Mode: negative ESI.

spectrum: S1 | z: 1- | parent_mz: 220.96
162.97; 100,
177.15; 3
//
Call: Ion formula C8H5Cl2O3-; adduct and structure open. What was isolated is the M+2 isotope of that ion. RT = 1495 s Energy setting: 35.

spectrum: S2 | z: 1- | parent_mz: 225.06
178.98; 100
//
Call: Best ion formula, uncertain: C7H13O8-. This scan alone may not settle the call. RT = 1496 s Energy setting: 35.

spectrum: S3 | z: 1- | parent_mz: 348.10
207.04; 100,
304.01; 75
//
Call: Tentatively Ampicillin, CC1(C)SC2C(NC(=O)C(N)c3ccccc3)C(=O)N2C1C(=O)O or a related isomer (C16H19N3O4S, [M-H]-). This scan alone may not settle the call. RT = 1497 s Energy setting: 35.
Candidates for C16H19N3O4S [M-H]-, with the chance of each: Ampicillin, CC1(C)SC2C(NC(=O)C(N)c3ccccc3)C(=O)N2C1C(=O)O: 56%; CC1(C)SC2CN(NC(=O)Cc3ccccc3)C(=O)N2C1C(=O)O: 6%; Penicillin T, CC1(C)SC2C(NC(=O)Cc3ccc(N)cc3)C(=O)N2C1C(=O)O: 6%; cephradine, CC1=C(C(=O)O)N2C(=O)C(NC(=O)C(N)C3=CCC=CC3)C2SC1: 4%; not listed: 28%

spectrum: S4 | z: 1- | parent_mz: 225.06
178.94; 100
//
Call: Best ion formula, uncertain: C7H13O8-. This scan alone may not settle the call. RT = 1498 s Energy setting: 35.

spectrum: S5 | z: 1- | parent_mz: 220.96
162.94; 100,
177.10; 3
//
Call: Best ion formula, uncertain: C8H5Cl2O3-. What was isolated is the M+2 isotope of that ion. RT = 1501 s Energy setting: 35.

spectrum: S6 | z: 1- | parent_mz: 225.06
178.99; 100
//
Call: Best ion formula, uncertain: C7H13O8-. This scan alone may not settle the call. RT = 1501 s Energy setting: 35.

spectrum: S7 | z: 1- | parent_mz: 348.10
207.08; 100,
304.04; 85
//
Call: Tentatively Ampicillin, CC1(C)SC2C(NC(=O)C(N)c3ccccc3)C(=O)N2C1C(=O)O or a related isomer (C16H19N3O4S, [M-H]-). This scan alone may not settle the call. RT = 1502 s Energy setting: 35.
Candidates for C16H19N3O4S [M-H]-, with the chance of each: Ampicillin, CC1(C)SC2C(NC(=O)C(N)c3ccccc3)C(=O)N2C1C(=O)O: 68%; Penicillin T, CC1(C)SC2C(NC(=O)Cc3ccc(N)cc3)C(=O)N2C1C(=O)O: 3%; not listed: 29%

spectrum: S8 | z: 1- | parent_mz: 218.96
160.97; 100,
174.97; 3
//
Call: Best ion formula, uncertain: C8H5Cl2O3-. RT = 1502 s Energy setting: 35.

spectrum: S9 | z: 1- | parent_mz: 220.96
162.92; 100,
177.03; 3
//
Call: Best ion formula, uncertain: C8H5Cl2O3-. What was isolated is the M+2 isotope of that ion. RT = 1502 s Energy setting: 35.

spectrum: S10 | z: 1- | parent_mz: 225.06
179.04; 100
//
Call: Best ion formula, uncertain: C7H13O8-. This scan alone may not settle the call. RT = 1503 s Energy setting: 35.

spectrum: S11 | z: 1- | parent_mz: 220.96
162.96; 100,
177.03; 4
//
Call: Ion formula C8H5Cl2O3-; adduct and structure open. What was isolated is the M+2 isotope of that ion. RT = 1504 s Energy setting: 35.

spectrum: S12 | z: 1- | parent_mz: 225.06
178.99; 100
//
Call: Best ion formula, uncertain: C7H13O8-. This scan alone may not settle the call. RT = 1505 s Energy setting: 35.

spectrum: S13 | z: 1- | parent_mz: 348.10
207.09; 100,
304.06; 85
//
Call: Tentatively Ampicillin, CC1(C)SC2C(NC(=O)C(N)c3ccccc3)C(=O)N2C1C(=O)O or a related isomer (C16H19N3O4S, [M-H]-). This scan alone may not settle the call. RT = 1505 s Energy setting: 35.
Candidates for C16H19N3O4S [M-H]-, with the chance of each: Ampicillin, CC1(C)SC2C(NC(=O)C(N)c3ccccc3)C(=O)N2C1C(=O)O: 68%; Penicillin T, CC1(C)SC2C(NC(=O)Cc3ccc(N)cc3)C(=O)N2C1C(=O)O: 3%; not listed: 29%

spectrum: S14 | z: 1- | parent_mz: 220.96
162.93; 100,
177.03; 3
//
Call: Ion formula C8H5Cl2O3-; adduct and structure open. What was isolated is the M+2 isotope of that ion. RT = 1506 s Energy setting: 35.

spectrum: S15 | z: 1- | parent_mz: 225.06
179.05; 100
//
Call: Best ion formula, uncertain: C7H13O8-. This scan alone may not settle the call. RT = 1507 s Energy setting: 35.

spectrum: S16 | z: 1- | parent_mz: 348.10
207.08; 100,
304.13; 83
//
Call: Tentatively Ampicillin, CC1(C)SC2C(NC(=O)C(N)c3ccccc3)C(=O)N2C1C(=O)O or a related isomer (C16H19N3O4S, [M-H]-). This scan alone may not settle the call. RT = 1507 s Energy setting: 35.
Candidates for C16H19N3O4S [M-H]-, with the chance of each: Ampicillin, CC1(C)SC2C(NC(=O)C(N)c3ccccc3)C(=O)N2C1C(=O)O: 56%; CC1(C)SC2CN(NC(=O)Cc3ccccc3)C(=O)N2C1C(=O)O: 6%; Penicillin T, CC1(C)SC2C(NC(=O)Cc3ccc(N)cc3)C(=O)N2C1C(=O)O: 6%; cephradine, CC1=C(C(=O)O)N2C(=O)C(NC(=O)C(N)C3=CCC=CC3)C2SC1: 4%; not listed: 28%

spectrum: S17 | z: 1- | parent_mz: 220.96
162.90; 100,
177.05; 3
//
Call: Best ion formula, uncertain: C8H5Cl2O3-. What was isolated is the M+2 isotope of that ion. RT = 1508 s Energy setting: 35.

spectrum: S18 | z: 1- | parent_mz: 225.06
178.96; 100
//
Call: Best ion formula, uncertain: C7H13O8-. RT = 1508 s Energy setting: 35.

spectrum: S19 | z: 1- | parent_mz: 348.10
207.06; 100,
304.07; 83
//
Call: Tentatively Ampicillin, CC1(C)SC2C(NC(=O)C(N)c3ccccc3)C(=O)N2C1C(=O)O or a related isomer (C16H19N3O4S, [M-H]-). This scan alone may not settle the call. RT = 1509 s Energy setting: 35.
Candidates for C16H19N3O4S [M-H]-, with the chance of each: Ampicillin, CC1(C)SC2C(NC(=O)C(N)c3ccccc3)C(=O)N2C1C(=O)O: 56%; CC1(C)SC2CN(NC(=O)Cc3ccccc3)C(=O)N2C1C(=O)O: 6%; Penicillin T, CC1(C)SC2C(NC(=O)Cc3ccc(N)cc3)C(=O)N2C1C(=O)O: 6%; cephradine, CC1=C(C(=O)O)N2C(=O)C(NC(=O)C(N)C3=CCC=CC3)C2SC1: 4%; not listed: 28%

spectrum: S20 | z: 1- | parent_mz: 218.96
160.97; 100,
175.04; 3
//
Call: Best ion formula, uncertain: C8H5Cl2O3-. RT = 1509 s Energy setting: 35.

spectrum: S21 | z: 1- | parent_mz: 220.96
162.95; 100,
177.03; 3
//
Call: Ion formula C8H5Cl2O3-; adduct and structure open. What was isolated is the M+2 isotope of that ion. RT = 1509 s Energy setting: 35.

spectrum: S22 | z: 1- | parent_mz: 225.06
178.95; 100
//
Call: Best ion formula, uncertain: C7H13O8-. This scan alone may not settle the call. RT = 1510 s Energy setting: 35.

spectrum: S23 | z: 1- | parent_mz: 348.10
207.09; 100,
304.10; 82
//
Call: Tentatively Ampicillin, CC1(C)SC2C(NC(=O)C(N)c3ccccc3)C(=O)N2C1C(=O)O or a related isomer (C16H19N3O4S, [M-H]-). This scan alone may not settle the call. RT = 1511 s Energy setting: 35.
Candidates for C16H19N3O4S [M-H]-, with the chance of each: Ampicillin, CC1(C)SC2C(NC(=O)C(N)c3ccccc3)C(=O)N2C1C(=O)O: 56%; CC1(C)SC2CN(NC(=O)Cc3ccccc3)C(=O)N2C1C(=O)O: 6%; Penicillin T, CC1(C)SC2C(NC(=O)Cc3ccc(N)cc3)C(=O)N2C1C(=O)O: 6%; cephradine, CC1=C(C(=O)O)N2C(=O)C(NC(=O)C(N)C3=CCC=CC3)C2SC1: 4%; not listed: 28%

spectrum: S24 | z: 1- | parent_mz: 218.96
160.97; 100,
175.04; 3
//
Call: Best ion formula, uncertain: C8H5Cl2O3-. RT = 1511 s Energy setting: 35.

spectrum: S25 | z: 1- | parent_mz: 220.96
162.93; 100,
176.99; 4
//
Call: Ion formula C8H5Cl2O3-; adduct and structure open. What was isolated is the M+2 isotope of that ion. RT = 1511 s Energy setting: 35.

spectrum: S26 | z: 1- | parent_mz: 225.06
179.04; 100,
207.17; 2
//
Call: Best ion formula, uncertain: C7H13O8-. This scan alone may not settle the call. RT = 1512 s Energy setting: 35.

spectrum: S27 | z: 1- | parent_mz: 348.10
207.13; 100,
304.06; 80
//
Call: Best ion formula, uncertain: C16H18N3O4S-. This scan alone may not settle the call. RT = 1512 s Energy setting: 35.

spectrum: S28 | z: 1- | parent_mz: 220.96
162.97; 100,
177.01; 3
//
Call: Ion formula C8H5Cl2O3-; adduct and structure open. What was isolated is the M+2 isotope of that ion. RT = 1513 s Energy setting: 35.

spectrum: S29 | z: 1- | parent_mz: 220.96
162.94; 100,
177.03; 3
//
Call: Best ion formula, uncertain: C8H5Cl2O3-. What was isolated is the M+2 isotope of that ion. RT = 1515 s Energy setting: 35.

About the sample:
Listed for the study as a whole: Jatropha curcas, blank sample
MS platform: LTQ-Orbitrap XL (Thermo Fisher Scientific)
This injection: organism: Jatropha curcas; dev stage: stage 2; isolate: KDRI2022_SE15_JC0002; tissue: fruit
Study: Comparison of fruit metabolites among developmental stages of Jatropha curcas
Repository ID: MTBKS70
